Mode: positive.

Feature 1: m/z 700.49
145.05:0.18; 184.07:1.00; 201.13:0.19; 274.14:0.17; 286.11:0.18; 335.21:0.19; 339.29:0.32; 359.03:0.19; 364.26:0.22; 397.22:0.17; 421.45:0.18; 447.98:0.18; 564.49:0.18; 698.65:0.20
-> Ion formula probably C38H71NO8P+. Observed at 575 s.

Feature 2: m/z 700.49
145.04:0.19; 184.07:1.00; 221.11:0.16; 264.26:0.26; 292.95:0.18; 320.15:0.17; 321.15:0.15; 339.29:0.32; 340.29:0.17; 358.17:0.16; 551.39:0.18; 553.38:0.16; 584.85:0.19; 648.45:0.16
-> Ion formula probably C38H71NO8P+. Observed at 589 s.

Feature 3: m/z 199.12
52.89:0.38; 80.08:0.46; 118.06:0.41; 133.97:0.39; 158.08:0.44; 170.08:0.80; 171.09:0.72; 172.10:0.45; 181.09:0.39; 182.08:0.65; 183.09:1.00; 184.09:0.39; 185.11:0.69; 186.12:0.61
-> Ion formula probably C13H15N2+. Observed at 646 s.

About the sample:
Species: Homo sapiens
Mass spectrometer: maXis
Preparation in this study: Sputum extracted sequentially with ethyl acetate then methanol, dried, redissolved in methanol; Bruker maXis qTOF, water/acetonitrile gradient with 0.1% formic acid, positive mode data-dependent MS/MS.
Clinical group: cystic fibrosis
Extract: ethyl acetate then methanol
Material: sputum
Data set: Old Sputum Longitudinal
